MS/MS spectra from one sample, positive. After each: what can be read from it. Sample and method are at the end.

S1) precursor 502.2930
vs above 50% of base peak: 236.1320
s 15-50%: 502.2939 [C27H40N3O6+ precursor] 307.2051 137.0638 235.1481 [C18H19+] 237.1354
m 4-15%: 306.2219 324.2319 485.2661 [C27H37N2O6+ (loss of NH3)] 250.1471 [C14H20NO3+] 253.1582 179.0744 206.1217 245.1526 [C11H21N2O4+] 112.1166
w below 4%: 308.2100 500.3087 72.0868 423.3248 325.2328 130.1274 486.2696
Assignment: Best ion formula, uncertain: C27H40N3O6+. Estimated probability 0.60. Observed at 210 s.
Structure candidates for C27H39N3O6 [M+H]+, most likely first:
COc1cc(CCC(=O)NCCCN(CCCCN)C(=O)CCc2ccc(O)c(OC)c2)ccc1O (in silico), p=0.09
COc1cc(CCC(=O)NCCCCNCCCNC(=O)CCc2ccc(O)c(OC)c2)ccc1O (in silico), p=0.04
not listed, p=0.87

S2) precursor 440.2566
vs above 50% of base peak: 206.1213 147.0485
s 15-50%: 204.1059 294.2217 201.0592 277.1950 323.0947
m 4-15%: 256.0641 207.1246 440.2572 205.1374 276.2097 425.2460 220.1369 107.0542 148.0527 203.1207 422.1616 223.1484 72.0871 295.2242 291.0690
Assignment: Likely formula C25H33N3O4 ([M+H]+, ion C25H34N3O4+). Some main peaks are unassigned, so the spectrum may be mixed. Observed at 212 s.

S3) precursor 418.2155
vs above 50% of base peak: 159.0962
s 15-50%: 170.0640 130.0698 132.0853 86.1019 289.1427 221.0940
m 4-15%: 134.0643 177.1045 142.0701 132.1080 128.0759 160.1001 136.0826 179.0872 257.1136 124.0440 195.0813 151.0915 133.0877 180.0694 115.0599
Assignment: Best ion formula, uncertain: C25H28N3O3+. Another ion of the same compound would help confirm this. Some main peaks are unassigned, so the spectrum may be mixed. Observed at 209 s.

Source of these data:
Species: Mus musculus
MS platform: impact
Material: feces
Method: LC-MS C18 positive ESI, maXis Impact
Extract: 50% methanol
Treatment: Trypanosoma cruzi infection (CL+Luc)
Infection phase: pre
Health: Chagas disease (infected)
Time: day 0 post-infection
Latitude and longitude as deposited: 32.84 N, 117.26 W
